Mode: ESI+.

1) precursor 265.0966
• 265.0973; 1000 = C16H13N2O2+ precursor
• 248.0941; 7
• 247.0859; 136 = C16H11N2O+ (H2O lost)
• 237.0991; 5
• 235.0856; 21 = C15H11N2O+ (CH2O lost)
• 219.0932; 38
• 207.0922; 32 = C14H11N2+ (C2H2O2 lost)
• 206.0842; 227 = C14H10N2+•
• 167.0607; 13 = C11H7N2+ (C5H6O2 lost)
Assignment: Likely Perlolyrine, OCc1ccc(-c2nccc3c2[nH]c2ccccc23)o1 (C16H12N2O2, [M+H]+). It comes off at 213 s.
Possible structures for C16H12N2O2 [M+H]+ (probability): Perlolyrine, OCc1ccc(-c2nccc3c2[nH]c2ccccc23)o1: 0.74; none of these: 0.26

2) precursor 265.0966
• 247.0861; 61 = C16H11N2O+ (H2O lost)
• 235.0878; 21
• 219.0915; 327 = C15H11N2+ (CH2O2 lost)
• 218.0833; 47
• 217.0762; 21
• 207.0916; 87 = C14H11N2+ (C2H2O2 lost)
• 206.0842; 1000 = C14H10N2+•
• 205.0759; 234 = C14H9N2+ (C2H4O2 lost)
• 193.0751; 28
• 182.0840; 22
• 168.0679; 24
• 167.0600; 280 = C11H7N2+ (C5H6O2 lost)
• 140.0486; 63 = C10H6N+
Assignment: Likely Perlolyrine, OCc1ccc(-c2nccc3c2[nH]c2ccccc23)o1 (C16H12N2O2, [M+H]+). It comes off at 213 s.
Possible structures for C16H12N2O2 [M+H]+ (probability): Perlolyrine, OCc1ccc(-c2nccc3c2[nH]c2ccccc23)o1: 0.77; [2-(9H-pyrido[3,4-b]indol-1-yl)furan-3-yl]methanol, OCc1ccoc1-c1nccc2c1[nH]c1ccccc12: 0.03; none of these: 0.20

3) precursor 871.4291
• 569.2803; 159
• 475.2390; 41
• 457.2308; 27
• 397.1954; 44
• 303.1548; 79
• 286.1487; 37
• 285.1449; 1000
• 268.1429; 25
• 267.1326; 84
• 243.1343; 22
• 191.1037; 89 = C8H11N6+
• 173.0924; 490 = C7H13N2O3+
• 158.0823; 42
• 131.0817; 195 = C5H11N2O2+
• 114.0539; 57
• 112.0752; 24
• 86.0600; 28
Assignment: Ion C39H63N6O16+, likely [M+H]+ of C39H62N6O16; structure open. It comes off at 213 s.
Possible structures for C39H62N6O16 [M+H]+ (probability): CC(=O)NC(CCCN(O)C(=O)C=C(C)CCOC(=O)C(CCCN(O)C(=O)C=C(C)CCOC(=O)C(CCCN(O)C(=O)C=C(C)CCO)NC(C)=O)NC(C)=O)C(=O)O (in silico): 0.18; none of these: 0.82

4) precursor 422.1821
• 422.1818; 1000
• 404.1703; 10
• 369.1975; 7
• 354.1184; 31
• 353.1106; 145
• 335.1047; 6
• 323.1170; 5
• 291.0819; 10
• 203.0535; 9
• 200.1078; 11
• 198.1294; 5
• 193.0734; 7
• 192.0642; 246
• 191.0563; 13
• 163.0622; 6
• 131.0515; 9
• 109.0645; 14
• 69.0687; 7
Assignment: Neutral losses: C5H8 to 354.1184. Small ions: 109.0645 C7H9O+. Formula: undetermined. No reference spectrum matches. It comes off at 213 s.

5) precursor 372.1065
• 372.1069; 1000 = C19H18NO7+ precursor
• 355.0992; 30
• 354.0956; 540 = C19H16NO6+ (H2O lost)
• 337.0697; 39 = C19H13O6+ (H2O + NH3 lost)
• 311.0911; 59 = C18H15O5+ (CH3NO2 lost)
• 311.0542; 43 = C17H11O6+ (C2H7NO lost)
• 285.0803; 41
• 283.0595; 96 = C16H11O5+ (C3H7NO2 lost)
• 271.2019; 371
• 267.0602; 32
• 234.1112; 30
• 229.1553; 69
• 199.1058; 48
• 183.1483; 48
• 177.0551; 43 = C10H9O3+
• 174.1501; 49
• 171.1131; 236
• 158.1175; 84
• 153.1039; 30
• 145.0736; 28
• 132.1022; 36
• 127.0859; 129
• 112.0385; 291 = C5H6NO2+
• 86.0969; 106
• 74.0595; 146 = C3H8NO+
• 70.0646; 367 = C4H8N+
• 58.0365; 29
• 44.0489; 26 = C2H6N+
Assignment: Ion C19H18NO7+, likely [M+H]+ of C19H17NO7; structure open. This scan alone may not settle the call. It comes off at 215 s.
Possible structures for C19H17NO7 [M+H]+ (probability): CC(=O)c1c(O)c(C)c(O)c2c1OC1=CC(=O)C(=C(O)C=CN)C(=O)C12C (in silico): 0.12; none of these: 0.88

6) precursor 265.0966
• 265.0970; 1000 = C16H13N2O2+ precursor
• 248.0956; 9
• 247.0867; 170 = C16H11N2O+ (H2O lost)
• 235.0869; 29 = C15H11N2O+ (CH2O lost)
• 219.0911; 28 = C15H11N2+ (CH2O2 lost)
• 209.1082; 5
• 207.0916; 42 = C14H11N2+ (C2H2O2 lost)
• 206.0841; 241 = C14H10N2+•
• 205.0760; 6
• 195.0523; 5
• 167.0603; 21 = C11H7N2+ (C5H6O2 lost)
• 53.0379; 8
• 43.0171; 6
Assignment: Likely Perlolyrine, OCc1ccc(-c2nccc3c2[nH]c2ccccc23)o1 (C16H12N2O2, [M+H]+). It comes off at 215 s.
Possible structures for C16H12N2O2 [M+H]+ (probability): Perlolyrine, OCc1ccc(-c2nccc3c2[nH]c2ccccc23)o1: 0.73; none of these: 0.27

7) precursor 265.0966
• 265.0966; 1000 = C16H13N2O2+ precursor
• 248.0947; 21 = C16H12N2O+•
• 247.0857; 156 = C16H11N2O+ (H2O lost)
• 235.0851; 21
• 219.0907; 36 = C15H11N2+ (CH2O2 lost)
• 207.0906; 71 = C14H11N2+ (C2H2O2 lost)
• 206.0842; 192 = C14H10N2+•
• 180.0741; 7
• 167.0599; 28 = C11H7N2+ (C5H6O2 lost)
Assignment: Likely Perlolyrine, OCc1ccc(-c2nccc3c2[nH]c2ccccc23)o1 (C16H12N2O2, [M+H]+). It comes off at 216 s.
Possible structures for C16H12N2O2 [M+H]+ (probability): Perlolyrine, OCc1ccc(-c2nccc3c2[nH]c2ccccc23)o1: 0.74; none of these: 0.26

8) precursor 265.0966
• 247.0874; 48 = C16H11N2O+ (H2O lost)
• 235.0854; 30
• 219.0919; 232 = C15H11N2+ (CH2O2 lost)
• 218.0829; 87
• 207.0916; 78 = C14H11N2+ (C2H2O2 lost)
• 206.0842; 1000 = C14H10N2+•
• 205.0763; 199 = C14H9N2+ (C2H4O2 lost)
• 193.0758; 43 = C13H9N2+ (C3H4O2 lost)
• 178.0634; 20
• 167.0600; 358 = C11H7N2+ (C5H6O2 lost)
• 140.0489; 87 = C10H6N+
Assignment: Likely Perlolyrine, OCc1ccc(-c2nccc3c2[nH]c2ccccc23)o1 (C16H12N2O2, [M+H]+). It comes off at 216 s.
Possible structures for C16H12N2O2 [M+H]+ (probability): Perlolyrine, OCc1ccc(-c2nccc3c2[nH]c2ccccc23)o1: 0.77; [2-(9H-pyrido[3,4-b]indol-1-yl)furan-3-yl]methanol, OCc1ccoc1-c1nccc2c1[nH]c1ccccc12: 0.03; none of these: 0.20

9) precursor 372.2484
• 354.0955; 260
• 326.1055; 44
• 312.1926; 39
• 309.0715; 36
• 294.1858; 39
• 283.0600; 87
• 271.2013; 1000 = C14H27N2O3+
• 261.0705; 47
• 234.1137; 40
• 229.1544; 73 = C11H21N2O3+
• 199.1065; 130
• 183.1482; 135 = C10H19N2O+
• 174.1476; 298
• 171.1126; 523 = C8H15N2O2+
• 158.1179; 59 = C8H16NO2+
• 155.1161; 38
• 153.1002; 34
• 138.0505; 42
• 132.1021; 101 = C6H14NO2+
• 129.1001; 60
• 127.0857; 62 = C6H11N2O+
• 123.1157; 43 = C9H15+
• 112.0392; 236 = C5H6NO2+
• 86.0961; 198 = C5H12N+
• 84.0449; 60 = C4H6NO+
• 74.0608; 69 = C3H8NO+
• 70.0648; 737 = C4H8N+
• 44.0489; 82 = C2H6N+
Assignment: Tentative composition C18H34N3O5+. This scan alone may not settle the call. It comes off at 217 s.

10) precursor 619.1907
• 619.1907; 223 = C32H31N2O11+ precursor
• 602.1879; 20
• 601.1819; 1000 = C32H29N2O10+ (H2O lost)
• 544.1603; 310 = C30H26NO9+ (C2H5NO2 lost)
• 392.1829; 25
• 369.0844; 29
• 232.0931; 22
Assignment: Ion C32H31N2O11+, likely [M+H]+ of C32H30N2O11; structure open. This scan alone may not settle the call. It comes off at 217 s.

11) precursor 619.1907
• 619.1974; 77 = C32H31N2O11+ precursor
• 602.3625; 26
• 602.1866; 70
• 601.1798; 850 = C32H29N2O10+ (H2O lost)
• 583.1688; 131 = C32H27N2O9+ (2 H2O lost)
• 581.2314; 45
• 573.1886; 64 = C31H29N2O9+ (CH2O2 lost)
• 557.1931; 44 = C31H29N2O8+ (CH2O3 lost)
• 545.1616; 34
• 544.7303; 24
• 544.1600; 1000 = C30H26NO9+ (C2H5NO2 lost)
• 526.1498; 115 = C30H24NO8+ (C2H7NO3 lost)
• 495.1421; 138 = C30H23O7+
• 476.0950; 31
• 394.1952; 86
• 370.0949; 48
• 369.0838; 282 = C19H15NO7+•
• 368.0735; 339 = C16H16O10+•
• 362.2045; 32
• 358.1247; 38
• 273.1584; 28
• 271.1624; 27
• 245.1110; 84
• 234.1113; 229 = C13H16NO3+
• 232.0959; 208 = C13H14NO3+
• 151.9085; 31
• 150.0914; 64 = C9H12NO+
• 114.0551; 51 = C5H8NO2+
Assignment: Ion C32H31N2O11+, likely [M+H]+ of C32H30N2O11; structure open. It comes off at 217 s.

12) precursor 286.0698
• 286.0706; 420 = C10H13ClN5O3+ precursor
• 268.1149; 163
• 259.0586; 25
• 258.0754; 1000 = C9H13ClN5O2+ (CO lost)
• 240.0308; 43
• 230.0795; 197 = C8H13ClN5O+ (C2O2 lost)
• 227.1315; 41
• 223.0848; 47
• 215.1167; 32
• 215.0576; 66 = C9H12ClN2O2+ (CHN3O lost)
• 214.0838; 70
• 212.0735; 93
• 203.0735; 28
• 202.0847; 59 = C7H13ClN5+ (C3O3 lost)
• 170.0828; 36
• 156.1379; 51
• 156.0816; 115
• 154.0160; 37
• 153.0664; 29
• 143.0740; 33
• 130.0646; 263
• 115.0606; 59
• 109.0544; 30
• 107.0492; 81 = C7H7O+
• 105.0701; 35
• 86.0960; 26
• 85.0286; 88 = C4H5O2+
• 43.0533; 25
Assignment: Tentative composition C10H13ClN5O3+. It comes off at 218 s.

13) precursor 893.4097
• 893.4134; 1000 = C39H62N6NaO16+ precursor
• 791.3436; 32
• 781.3622; 124
• 676.3337; 87
• 613.7579; 25
• 610.2685; 68
• 609.2728; 938
• 598.1794; 86 = C18H33N5NaO16+
• 592.2760; 134
• 591.2582; 745
• 589.9576; 36
• 497.2211; 216
• 479.2071; 52
• 437.1919; 232
• 420.1662; 108
• 403.1811; 55
• 325.1403; 84
• 308.1300; 54
• 307.1278; 444
• 296.0921; 117
• 293.1140; 32
• 291.1270; 100
• 285.1396; 105
• 279.0892; 118
• 226.1273; 78
• 166.0282; 40
• 152.0321; 48 = C5H7NNaO3+
• 136.0383; 116 = C7H6NO2+
Assignment: Ion C39H62N6NaO16+, likely [M+Na]+ of C39H62N6O16; structure open. It comes off at 218 s.
Possible structures for C39H62N6O16 [M+Na]+ (probability): CC(=O)NC(CCCN(O)C(=O)C=C(C)CCOC(=O)C(CCCN(O)C(=O)C=C(C)CCOC(=O)C(CCCN(O)C(=O)C=C(C)CCO)NC(C)=O)NC(C)=O)C(=O)O (in silico): 0.22; none of these: 0.78

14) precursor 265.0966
• 265.0967; 1000 = C16H13N2O2+ precursor
• 248.0916; 18
• 247.0849; 202
• 237.1032; 13
• 235.0893; 20
• 219.0918; 32 = C15H11N2+ (CH2O2 lost)
• 218.0867; 7
• 209.0665; 11
• 207.0915; 66 = C14H11N2+ (C2H2O2 lost)
• 206.0839; 285 = C14H10N2+•
• 179.1152; 12
• 177.0999; 21
• 167.0597; 25 = C11H7N2+ (C5H6O2 lost)
• 166.0858; 32
• 144.0804; 11
• 141.0553; 7
• 134.0594; 7
• 123.0427; 9
• 120.0807; 75
• 107.0850; 10
• 107.0597; 10
• 72.0796; 29
• 56.0496; 8
Assignment: Likely Perlolyrine, OCc1ccc(-c2nccc3c2[nH]c2ccccc23)o1 (C16H12N2O2, [M+H]+). It comes off at 219 s.
Possible structures for C16H12N2O2 [M+H]+ (probability): Perlolyrine, OCc1ccc(-c2nccc3c2[nH]c2ccccc23)o1: 0.71; none of these: 0.29

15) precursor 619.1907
• 619.1953; 159 = C32H31N2O11+ precursor
• 602.1828; 44
• 601.2352; 27
• 601.1798; 1000 = C32H29N2O10+ (H2O lost)
• 583.1707; 23
• 581.8228; 29
• 576.0889; 25
• 544.1602; 321 = C30H26NO9+ (C2H5NO2 lost)
• 495.1344; 49
• 369.0828; 27
• 368.0753; 38
• 149.0827; 27
Assignment: Ion C32H31N2O11+, likely [M+H]+ of C32H30N2O11; structure open. This scan alone may not settle the call. It comes off at 219 s.

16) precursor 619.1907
• 619.1873; 85 = C32H31N2O11+ precursor
• 602.1854; 29
• 601.1805; 779 = C32H29N2O10+ (H2O lost)
• 583.1664; 64
• 573.1884; 91 = C31H29N2O9+ (CH2O2 lost)
• 557.1844; 77
• 545.1608; 46
• 544.1581; 1000 = C30H26NO9+ (C2H5NO2 lost)
• 540.1577; 28
• 526.1479; 209 = C30H24NO8+ (C2H7NO3 lost)
• 495.1396; 108 = C25H23N2O9+
• 488.1375; 25
• 483.1413; 32
• 450.1100; 35
• 397.2294; 29
• 397.0036; 25
• 394.0602; 25
• 387.0932; 24
• 376.0484; 24
• 370.0951; 81
• 369.0837; 366 = C19H15NO7+•
• 368.1903; 28
• 368.0762; 176 = C19H14NO7+
• 315.1154; 25
• 234.1134; 191
• 232.0932; 30
• 231.1703; 34
• 150.0916; 71 = C9H12NO+
Assignment: Ion C32H31N2O11+, likely [M+H]+ of C32H30N2O11; structure open. It comes off at 219 s.

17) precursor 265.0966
• 265.0971; 1000 = C16H13N2O2+ precursor
• 248.1611; 7
• 248.0895; 10
• 247.0853; 180 = C16H11N2O+ (H2O lost)
• 237.0992; 19
• 235.0865; 26 = C15H11N2O+ (CH2O lost)
• 219.0934; 26
• 208.0950; 13
• 207.1569; 6
• 207.0925; 48
• 206.1334; 7
• 206.0836; 276 = C14H10N2+•
• 177.1036; 20
• 175.0724; 7
• 167.0625; 29
• 166.0867; 17
• 139.0388; 13
• 123.0811; 23
• 120.0808; 30
• 81.0698; 14
• 58.0648; 12
• 56.9661; 10
Assignment: Likely Perlolyrine, OCc1ccc(-c2nccc3c2[nH]c2ccccc23)o1 (C16H12N2O2, [M+H]+). It comes off at 220 s.
Possible structures for C16H12N2O2 [M+H]+ (probability): Perlolyrine, OCc1ccc(-c2nccc3c2[nH]c2ccccc23)o1: 0.71; none of these: 0.29

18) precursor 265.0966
• 247.0861; 66 = C16H11N2O+ (H2O lost)
• 236.1044; 23
• 219.0909; 438 = C15H11N2+ (CH2O2 lost)
• 218.0824; 58
• 207.0921; 48 = C14H11N2+ (C2H2O2 lost)
• 206.0840; 1000 = C14H10N2+•
• 205.0767; 312 = C14H9N2+ (C2H4O2 lost)
• 193.0734; 28
• 169.0745; 24
• 168.0652; 42
• 167.0593; 290 = C11H7N2+ (C5H6O2 lost)
• 165.0671; 26
• 152.0615; 23
• 140.0490; 116 = C10H6N+
• 120.0799; 125
• 116.0487; 23
• 97.0252; 32
• 42.0330; 20
Assignment: Likely Perlolyrine, OCc1ccc(-c2nccc3c2[nH]c2ccccc23)o1 (C16H12N2O2, [M+H]+). It comes off at 220 s.
Possible structures for C16H12N2O2 [M+H]+ (probability): Perlolyrine, OCc1ccc(-c2nccc3c2[nH]c2ccccc23)o1: 0.77; [2-(9H-pyrido[3,4-b]indol-1-yl)furan-3-yl]methanol, OCc1ccoc1-c1nccc2c1[nH]c1ccccc12: 0.03; none of these: 0.20

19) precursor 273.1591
• 204.0842; 51
• 203.0822; 211 = C11H11N2O2+ (C5H10 lost)
• 188.0584; 618 = C10H8N2O2+•
• 185.0708; 38
• 175.0863; 98 = C10H11N2O+ (C6H10O lost)
• 173.0720; 101
• 171.0540; 63
• 160.0622; 693 = C9H8N2O+•
• 157.0758; 137 = C10H9N2+
• 156.0684; 33
• 148.0777; 36
• 145.0767; 252 = C9H9N2+
• 144.0802; 42 = C10H10N+
• 142.0538; 53
• 132.0676; 143 = C8H8N2+•
• 131.0598; 1000 = C8H7N2+
• 118.0642; 38
• 110.9753; 30
• 107.0486; 101 = C7H7O+
• 105.0699; 38
• 104.0485; 32
• 101.0407; 40
• 91.0534; 71 = C7H7+
• 77.0416; 29
• 72.0816; 51 = C4H10N+
• 69.0685; 49
• 55.0552; 30
• 44.0487; 45 = C2H6N+
Assignment: Tentative composition C16H21N2O2+. It comes off at 220 s.

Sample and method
Source: Penicillium atrosanguineum
MS platform: 6545 Q-TOF LC/MS
Preparation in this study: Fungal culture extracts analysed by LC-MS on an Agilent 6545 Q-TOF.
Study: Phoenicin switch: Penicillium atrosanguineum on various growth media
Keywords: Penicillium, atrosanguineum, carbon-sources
